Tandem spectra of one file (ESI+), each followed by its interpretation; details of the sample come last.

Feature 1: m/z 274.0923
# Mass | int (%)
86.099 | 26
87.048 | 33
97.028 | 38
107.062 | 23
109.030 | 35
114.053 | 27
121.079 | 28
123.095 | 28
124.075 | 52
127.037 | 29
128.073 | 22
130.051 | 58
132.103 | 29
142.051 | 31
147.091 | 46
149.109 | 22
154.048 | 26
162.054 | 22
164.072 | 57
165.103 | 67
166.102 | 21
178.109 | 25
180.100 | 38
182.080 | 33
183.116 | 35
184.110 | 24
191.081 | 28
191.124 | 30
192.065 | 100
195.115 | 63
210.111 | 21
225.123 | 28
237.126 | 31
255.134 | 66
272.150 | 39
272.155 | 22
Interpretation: Tentative composition C11H16NO7+. Much of the strong signal is not assigned to this ion. Eluted at 0.5 min.

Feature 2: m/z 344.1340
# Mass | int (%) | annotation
95.051 | 9 | 
97.031 | 7 | 
107.050 | 23 | C7H7O+
119.049 | 32 | C8H7O+
121.065 | 12 | C8H9O+
123.043 | 67 | C7H7O2+
127.039 | 10 | C6H7O3+
130.049 | 24 | C5H8NO3+
136.075 | 67 | C8H10NO+
143.057 | 9 | 
144.065 | 16 | C6H10NO3+
147.044 | 34 | C9H7O2+
148.076 | 77 | C9H10NO+
149.078 | 9 | 
150.091 | 8 | C9H12NO+
156.064 | 10 | 
160.075 | 18 | C10H10NO+
161.067 | 18 | 
165.054 | 53 | C9H9O3+
172.074 | 7 | 
178.087 | 12 | C10H12NO2+
182.082 | 17 | C9H12NO3+
190.087 | 8 | C11H12NO2+
194.079 | 23 | 
202.080 | 10 | 
214.087 | 8 | C13H12NO2+
220.061 | 13 | 
237.085 | 10 | 
260.092 | 9 | C14H14NO4+ loss of CH8O4
262.107 | 22 | C14H16NO4+ loss of CH6O4
265.082 | 10 | 
280.118 | 100 | C14H18NO5+ loss of CH2O2 + H2O
281.120 | 11 | 
308.112 | 56 | C15H18NO6+ loss of 2 H2O
326.125 | 37 | C15H20NO7+ loss of H2O
327.122 | 7 | 
Interpretation: Likely N-Fructosyl tyrosine, O=C(O)C(Cc1ccc(O)cc1)NCC1(O)OC(CO)C(O)C1O or a close isomer (C15H21NO8, [M+H]+). Likely class: Carboxylic acids and derivatives. Estimated probability 0.80. Eluted at 0.6 min.
Ranked candidates for C15H21NO8 [M+H]+: 16% N-(1-deoxy-fructopyranos-1-yl)-tyrosine betaine, O=C(O)C(Cc1ccc(O)cc1)NCC1(O)OCC(O)C(O)C1O | 16% N-Fructosyl tyrosine, O=C(O)C(Cc1ccc(O)cc1)NCC1(O)OC(CO)C(O)C1O | 4% O=C(O)C(Cc1ccc(O)cc1)NCC(=O)C(O)C(O)C(O)CO | 64% something else

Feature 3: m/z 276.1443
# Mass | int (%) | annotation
87.032 | 9 | 
97.029 | 18 | C5H5O2+
105.047 | 10 | 
112.036 | 14 | 
114.056 | 24 | 
117.052 | 10 | 
124.113 | 9 | 
128.107 | 10 | C7H14NO+
130.050 | 11 | C5H8NO3+
132.102 | 15 | C6H14NO2+
136.074 | 15 | 
138.056 | 12 | C7H8NO2+
143.057 | 19 | 
145.077 | 54 | 
146.080 | 11 | 
149.106 | 11 | 
154.048 | 10 | 
161.070 | 16 | 
162.075 | 12 | C6H12NO4+
164.071 | 13 | C9H10NO2+
166.121 | 10 | C10H16NO+
170.119 | 12 | 
171.060 | 10 | 
180.030 | 23 | 
192.062 | 10 | 
196.060 | 10 | C9H10NO4+ loss of C3H12O2
204.029 | 9 | 
206.041 | 10 | 
212.127 | 43 | C11H18NO3+ loss of CH2O2 + H2O
222.041 | 10 | 
230.138 | 100 | C11H20NO4+ loss of CH2O2
243.139 | 9 | 
258.133 | 19 | C12H20NO5+ loss of H2O
261.121 | 9 | 
274.150 | 12 | 
276.142 | 19 | precursor
Interpretation: Tentative composition C12H22NO6+. Estimated probability 0.60. Eluted at 0.6 min.

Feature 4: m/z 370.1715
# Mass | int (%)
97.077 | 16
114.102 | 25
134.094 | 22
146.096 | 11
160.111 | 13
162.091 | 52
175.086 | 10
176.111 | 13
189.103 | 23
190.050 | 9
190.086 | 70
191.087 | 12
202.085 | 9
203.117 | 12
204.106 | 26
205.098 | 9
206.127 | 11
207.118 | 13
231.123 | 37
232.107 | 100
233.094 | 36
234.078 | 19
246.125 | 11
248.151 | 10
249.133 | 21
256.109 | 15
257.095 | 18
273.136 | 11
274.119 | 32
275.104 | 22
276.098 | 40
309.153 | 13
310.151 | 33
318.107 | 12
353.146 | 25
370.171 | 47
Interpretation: Tentative formulas, best first: C18H25N3NaO4+ (92% of fragment height). Mass differences fit NH3 to 353.146, C2H4O2 to 310.151. Low-mass fragments fit 160.111 C11H14N+, 114.102 C5H12N3+. Eluted at 0.7 min.

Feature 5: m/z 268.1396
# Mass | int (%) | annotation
94.029 | 35 | C5H4NO+
94.065 | 17 | C6H8N+
105.042 | 19 | 
109.075 | 18 | 
114.103 | 55 | C5H12N3+
120.082 | 29 | C8H10N+
121.077 | 33 | C7H9N2+
136.073 | 18 | C6H8N4+•
137.109 | 17 | 
141.102 | 18 | C7H13N2O+
145.075 | 17 | C9H9N2+
147.090 | 36 | 
148.077 | 17 | 
160.095 | 19 | 
161.071 | 31 | C9H9N2O+
161.106 | 24 | C10H13N2+
175.087 | 18 | C10H11N2O+ loss of CH7N3O2
176.089 | 36 | 
177.099 | 21 | C5H13N4O3+ loss of C6H5N
178.111 | 22 | C10H14N2O+•
179.119 | 28 | 
191.081 | 51 | C10H11N2O2+ loss of CH7N3O
192.083 | 26 | 
205.095 | 34 | C9H11N5O+•
207.114 | 100 | 
207.151 | 40 | 
208.112 | 26 | 
208.147 | 20 | 
219.112 | 19 | C10H13N5O+•
234.088 | 25 | 
236.092 | 17 | 
237.123 | 73 | C10H15N5O2+•
249.123 | 35 | C11H15N5O2+•
250.119 | 34 | 
253.118 | 50 | C10H15N5O3+•
268.138 | 18 | precursor
Interpretation: Tentative composition C11H18N5O3+. A better scan would help confirm this. Estimated probability 0.71. Eluted at 0.7 min.

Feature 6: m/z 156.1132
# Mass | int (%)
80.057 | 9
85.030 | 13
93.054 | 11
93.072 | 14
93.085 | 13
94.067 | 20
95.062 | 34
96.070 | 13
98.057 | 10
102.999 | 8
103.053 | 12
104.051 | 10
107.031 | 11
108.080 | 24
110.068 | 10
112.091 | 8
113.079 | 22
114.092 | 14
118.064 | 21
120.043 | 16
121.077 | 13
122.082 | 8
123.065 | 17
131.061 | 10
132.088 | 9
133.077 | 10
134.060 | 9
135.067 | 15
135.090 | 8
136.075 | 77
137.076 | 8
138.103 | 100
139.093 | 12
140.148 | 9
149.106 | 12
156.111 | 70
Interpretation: Mass differences fit H2O to 138.103, H2O + NH3 to 121.077. Low-mass fragments fit 114.092 C6H12NO+. Eluted at 0.7 min.

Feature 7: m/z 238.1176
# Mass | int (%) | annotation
93.057 | 11 | C6H7N+•
95.073 | 12 | 
108.068 | 12 | C6H8N2+•
109.075 | 21 | C6H9N2+
119.060 | 15 | C7H7N2+
120.045 | 8 | C7H6NO+
120.078 | 10 | 
121.076 | 12 | C7H9N2+
128.051 | 10 | C9H6N+
130.052 | 11 | C8H6N2+•
133.075 | 12 | C8H9N2+
134.060 | 10 | C8H8NO+
135.067 | 29 | C8H9NO+•
135.093 | 8 | 
138.053 | 10 | 
145.077 | 17 | C9H9N2+ loss of C2H7NO3
146.059 | 23 | 
146.083 | 17 | C9H10N2+•
147.058 | 9 | 
147.091 | 70 | C9H11N2+ loss of C2H5NO3
149.107 | 9 | C9H13N2+ loss of C2H3NO3
163.122 | 9 | C10H15N2+ loss of CHNO3
164.127 | 9 | 
174.097 | 9 | 
175.087 | 100 | C10H11N2O+ loss of CH5NO2
175.119 | 8 | 
176.090 | 13 | 
177.102 | 14 | C10H13N2O+ loss of CH3NO2
179.118 | 13 | C10H15N2O+ loss of CHNO2
180.064 | 8 | C9H10NO3+ loss of C2H6N2
192.111 | 20 | 
193.097 | 33 | C10H13N2O2+ loss of CH3NO
193.133 | 91 | 
194.136 | 15 | 
221.092 | 97 | C11H13N2O3+ loss of NH3
222.099 | 11 | C11H14N2O3+•
Interpretation: Tentative composition C11H16N3O3+. Another ion of the same compound would help confirm this. Estimated probability 0.60. Eluted at 0.7 min.

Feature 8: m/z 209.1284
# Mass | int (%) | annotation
94.068 | 19 | 
96.047 | 21 | 
106.064 | 28 | C7H8N+
107.058 | 35 | 
108.071 | 21 | 
109.051 | 20 | C6H7NO+•
110.088 | 25 | 
121.077 | 42 | C7H9N2+ loss of C4H8O2
122.083 | 25 | C7H10N2+•
123.091 | 46 | C7H11N2+ loss of C4H6O2
124.035 | 25 | 
131.060 | 21 | C8H7N2+ loss of C3H10O2
132.077 | 33 | 
133.077 | 60 | C8H9N2+ loss of C3H8O2
135.093 | 67 | C8H11N2+ loss of C3H6O2
136.073 | 27 | 
137.066 | 21 | 
137.107 | 100 | C8H13N2+ loss of C3H4O2
138.103 | 23 | 
145.075 | 21 | C9H9N2+ loss of C2H8O2
147.093 | 40 | 
148.076 | 28 | C9H10NO+ loss of C2H7NO
149.073 | 24 | 
151.087 | 49 | C8H11N2O+ loss of C3H6O
162.076 | 21 | 
163.085 | 46 | C9H11N2O+ loss of C2H6O
165.100 | 25 | 
166.051 | 29 | 
166.097 | 44 | 
173.116 | 21 | 
175.086 | 49 | C10H11N2O+ loss of CH6O
191.122 | 23 | 
192.107 | 19 | 
193.103 | 35 | 
207.111 | 39 | 
209.129 | 43 | precursor
Interpretation: Tentative composition C11H17N2O2+. Estimated probability 0.86. Eluted at 0.8 min.

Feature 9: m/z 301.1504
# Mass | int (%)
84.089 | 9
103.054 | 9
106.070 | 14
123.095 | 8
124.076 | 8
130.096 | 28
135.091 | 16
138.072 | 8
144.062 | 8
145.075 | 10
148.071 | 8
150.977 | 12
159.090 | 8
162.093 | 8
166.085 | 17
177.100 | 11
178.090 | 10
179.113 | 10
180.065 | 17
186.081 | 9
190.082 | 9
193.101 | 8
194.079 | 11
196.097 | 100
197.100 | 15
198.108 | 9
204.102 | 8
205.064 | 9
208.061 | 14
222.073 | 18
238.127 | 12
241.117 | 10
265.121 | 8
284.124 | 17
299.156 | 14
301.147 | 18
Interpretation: Tentative formulas, best first: C12H21N4O5+ (79% of fragment height). The first would be C12H20N4O5 as [M+H]+. Assuming C12H21N4O5+: main product ions: 284.124 C12H18N3O5+, 241.117 C11H17N2O4+, 208.061 C10H10NO4+, 198.108 C5H16N3O5+, 196.097 C10H14NO3+, 190.082 C6H12N3O4+, 180.065 C9H10NO3+, 179.113 C5H15N4O3+, 166.085 C9H12NO2+, 148.071 C4H10N3O3+, 145.075 C9H9N2+, 135.091 C8H11N2+, 130.096 C5H12N3O+, 124.076 C7H10NO+, 103.054 C8H7+. Mass differences fit NH3 to 284.124. Eluted at 0.9 min.

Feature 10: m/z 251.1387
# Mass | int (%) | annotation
96.069 | 8 | 
104.049 | 9 | C7H6N+
120.078 | 7 | 
121.075 | 9 | C7H9N2+
122.062 | 8 | 
136.062 | 34 | C7H8N2O+•
137.070 | 9 | C7H9N2O+
145.076 | 14 | C9H9N2+
146.084 | 16 | C9H10N2+•
147.091 | 9 | C9H11N2+
151.082 | 10 | 
157.076 | 13 | C10H9N2+ loss of C3H10O3
159.093 | 21 | 
160.097 | 17 | C7H14NO3+ loss of C6H5N
161.074 | 15 | 
161.107 | 11 | C10H13N2+ loss of C3H6O3
165.106 | 12 | 
171.092 | 11 | C11H11N2+ loss of C2H8O3
173.107 | 14 | C11H13N2+ loss of C2H6O3
175.085 | 9 | 
177.102 | 8 | C10H13N2O+ loss of C3H6O2
178.110 | 7 | C10H14N2O+•
180.100 | 7 | 
187.090 | 9 | 
191.115 | 7 | 
199.087 | 9 | C12H11N2O+ loss of CH8O2
205.097 | 53 | C11H13N2O2+ loss of C2H6O
205.132 | 8 | 
206.098 | 14 | 
209.092 | 9 | C10H13N2O3+ loss of C3H6
215.120 | 8 | 
221.126 | 12 | 
233.128 | 45 | C13H17N2O2+ loss of H2O
234.128 | 12 | 
235.109 | 16 | C12H15N2O3+ loss of CH4
251.139 | 100 | precursor
Interpretation: C13H19N2O3+; most likely C13H18N2O3 as [M+H]+. No structure assigned. Estimated probability 0.84. Eluted at 1.0 min.

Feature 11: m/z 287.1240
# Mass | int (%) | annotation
82.067 | 20 | 
94.066 | 27 | 
108.042 | 17 | 
120.081 | 100 | C8H10N+
121.080 | 15 | 
125.070 | 42 | C6H9N2O+
133.075 | 17 | C8H9N2+
135.031 | 11 | C7H5NO2+•
135.091 | 28 | C8H11N2+
136.072 | 12 | 
137.070 | 14 | 
148.076 | 21 | C9H10NO+
149.071 | 17 | C8H9N2O+
151.086 | 11 | C8H11N2O+
152.055 | 37 | C4H10NO5+
153.061 | 14 | 
159.098 | 12 | 
160.074 | 12 | C10H10NO+
161.073 | 28 | 
163.085 | 35 | 
166.085 | 36 | C9H12NO2+
175.087 | 21 | C10H11N2O+
179.081 | 37 | C9H11N2O2+
187.084 | 10 | 
188.068 | 20 | 
191.082 | 35 | C10H11N2O2+ loss of C2H8O4
205.096 | 10 | C11H13N2O2+ loss of CH6O4
208.098 | 13 | C11H14NO3+ loss of CH5NO3
209.092 | 11 | C10H13N2O3+ loss of C2H6O3
215.080 | 11 | C12H11N2O2+ loss of H8O4
217.104 | 10 | 
226.107 | 23 | C11H16NO4+ loss of CH3NO2
233.090 | 13 | 
251.104 | 17 | C12H15N2O4+ loss of 2 H2O
270.101 | 14 | 
287.125 | 12 | precursor
Interpretation: Tentative composition C12H19N2O6+. Estimated probability 0.67. Eluted at 1.1 min.

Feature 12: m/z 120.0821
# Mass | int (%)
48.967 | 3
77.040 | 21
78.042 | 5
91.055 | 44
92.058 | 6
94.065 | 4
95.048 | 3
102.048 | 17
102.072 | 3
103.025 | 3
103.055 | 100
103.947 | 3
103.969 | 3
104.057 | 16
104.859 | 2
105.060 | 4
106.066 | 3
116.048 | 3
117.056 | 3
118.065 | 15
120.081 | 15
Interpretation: Mass differences fit NH3 to 103.055. Low-mass fragments fit 118.065 C8H8N+, 103.055 C8H7+, 91.055 C7H7+. Commonly read as 91.055 (benzyl or tropylium), though other structures fit. Eluted at 1.1 min.

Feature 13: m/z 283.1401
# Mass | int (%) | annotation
94.065 | 9 | C6H8N+
95.060 | 8 | C5H7N2+
106.064 | 9 | 
108.047 | 14 | 
110.059 | 9 | C6H8NO+
111.054 | 7 | 
112.086 | 18 | C5H10N3+
117.058 | 12 | C8H7N+•
117.071 | 7 | C9H9+
118.061 | 8 | C3H8N3O2+
119.073 | 14 | C8H9N+•
120.047 | 9 | 
120.080 | 45 | C8H10N+
121.082 | 8 | 
132.080 | 37 | C9H10N+
134.059 | 9 | C8H8NO+
134.096 | 100 | C9H12N+
135.096 | 16 | 
144.080 | 11 | C10H10N+
147.068 | 7 | 
148.075 | 7 | C9H10NO+
149.107 | 6 | C9H13N2+
150.092 | 7 | C9H12NO+
159.094 | 11 | 
161.105 | 13 | 
162.091 | 30 | C10H12NO+
163.092 | 7 | 
166.086 | 17 | C9H12NO2+
177.104 | 8 | 
178.087 | 15 | C10H12NO2+
187.087 | 6 | C11H11N2O+ loss of CH8N2O3
204.113 | 9 | C11H14N3O+ loss of CH5NO3
205.097 | 16 | C11H13N2O2+ loss of CH6N2O2
206.082 | 27 | C11H12NO3+ loss of CH7N3O
221.051 | 7 | 
265.128 | 20 | C12H17N4O3+ loss of H2O
Interpretation: C12H19N4O4+; most likely C12H18N4O4 as [M+H]+. No structure assigned. Estimated probability 0.74. Eluted at 1.2 min.

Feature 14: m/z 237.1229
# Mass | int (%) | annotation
103.056 | 8 | 
108.099 | 7 | 
118.064 | 12 | C8H8N+
120.080 | 8 | C8H10N+
121.078 | 7 | 
123.095 | 7 | 
129.066 | 7 | C5H9N2O2+
131.060 | 11 | C8H7N2+
133.073 | 9 | 
134.059 | 11 | C8H8NO+
135.099 | 15 | 
145.076 | 14 | C9H9N2+ loss of C3H8O3
146.059 | 13 | 
146.083 | 100 | C9H10N2+•
147.090 | 43 | 
148.075 | 8 | C9H10NO+ loss of C3H7NO2
149.071 | 9 | C8H9N2O+ loss of C4H8O2
159.090 | 26 | C10H11N2+ loss of C2H6O3
160.098 | 10 | 
161.069 | 12 | 
163.047 | 9 | 
164.088 | 8 | 
165.109 | 8 | 
171.089 | 7 | 
173.074 | 7 | 
173.106 | 13 | C11H13N2+ loss of CH2O2 + H2O
175.087 | 13 | C10H11N2O+ loss of C2H6O2
181.099 | 7 | 
184.122 | 10 | 
187.085 | 8 | 
188.091 | 7 | 
189.103 | 8 | C11H13N2O+ loss of CH4O2
192.100 | 8 | C11H14NO2+ loss of CH3NO
195.072 | 8 | 
219.111 | 10 | 
237.123 | 76 | precursor
Interpretation: C12H17N2O3+; most likely C12H16N2O3 as [M+H]+. No structure assigned. Estimated probability 0.79. Eluted at 1.2 min.

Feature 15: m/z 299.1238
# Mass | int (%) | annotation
108.045 | 16 | C6H6NO+
126.054 | 8 | C6H8NO2+
132.043 | 12 | 
135.057 | 13 | 
136.040 | 12 | C7H6NO2+
136.076 | 16 | C8H10NO+
148.075 | 26 | C9H10NO+
149.109 | 8 | 
150.055 | 12 | C8H8NO2+
150.092 | 23 | C9H12NO+
160.040 | 14 | C9H6NO2+
160.075 | 20 | C10H10NO+
162.099 | 15 | 
166.086 | 17 | C9H12NO2+
168.099 | 8 | 
175.088 | 12 | 
176.070 | 16 | C10H10NO2+
178.087 | 55 | C10H12NO2+
179.086 | 12 | 
194.080 | 100 | C10H12NO3+
195.084 | 10 | 
195.108 | 20 | 
196.100 | 10 | 
203.082 | 13 | C11H11N2O2+ loss of C2H8O4
204.064 | 13 | C11H10NO3+ loss of C2H9NO3
206.082 | 9 | C11H12NO3+ loss of C2H7NO3
208.101 | 8 | 
209.093 | 13 | C10H13N2O3+ loss of C3H6O3
221.093 | 23 | C11H13N2O3+ loss of C2H6O3
222.077 | 51 | C11H12NO4+ loss of C2H7NO2
223.076 | 9 | 
236.091 | 16 | C12H14NO4+ loss of CH5NO2
237.140 | 8 | 
246.075 | 28 | C13H12NO4+ loss of 2 H2O + NH3
264.088 | 38 | C13H14NO5+ loss of H2O + NH3
265.094 | 9 | 
Interpretation: Tentative composition C13H19N2O6+. Estimated probability 0.81. Eluted at 1.2 min.

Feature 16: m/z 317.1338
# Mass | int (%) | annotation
87.046 | 8 | 
108.045 | 9 | C6H6NO+
132.043 | 11 | 
132.083 | 5 | 
134.060 | 5 | C8H8NO+
135.056 | 9 | C7H7N2O+
136.039 | 7 | C7H6NO2+
148.075 | 20 | C9H10NO+
149.080 | 8 | 
150.055 | 9 | C8H8NO2+
150.091 | 17 | C9H12NO+
160.038 | 14 | C9H6NO2+
160.075 | 20 | C10H10NO+
166.085 | 13 | C9H12NO2+
174.095 | 7 | 
175.086 | 14 | C10H11N2O+
176.071 | 21 | C10H10NO2+
178.086 | 59 | C10H12NO2+
179.088 | 6 | 
194.081 | 100 | C10H12NO3+
195.084 | 11 | 
196.096 | 10 | C10H14NO3+
203.082 | 12 | C11H11N2O2+
204.065 | 18 | C11H10NO3+
206.080 | 8 | C11H12NO3+
208.062 | 6 | C10H10NO4+
209.093 | 13 | C10H13N2O3+
218.081 | 13 | C12H12NO3+ loss of CH9NO4
220.062 | 5 | 
221.091 | 21 | C11H13N2O3+ loss of C2H8O4
222.076 | 73 | C11H12NO4+ loss of C2H9NO3
223.079 | 6 | 
236.090 | 28 | C12H14NO4+ loss of CH7NO3
246.076 | 36 | C13H12NO4+ loss of H9NO3
264.086 | 27 | C13H14NO5+ loss of 2 H2O + NH3
265.091 | 5 | 
Interpretation: Tentative composition C13H21N2O7+. Estimated probability 0.61. Eluted at 1.2 min.

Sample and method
Organism: Solanum tuberosum
MS platform: maXis Impact
Flesh color: White
Material: potato tuber
Strain: Atlantic
Treatment: Fries
Method: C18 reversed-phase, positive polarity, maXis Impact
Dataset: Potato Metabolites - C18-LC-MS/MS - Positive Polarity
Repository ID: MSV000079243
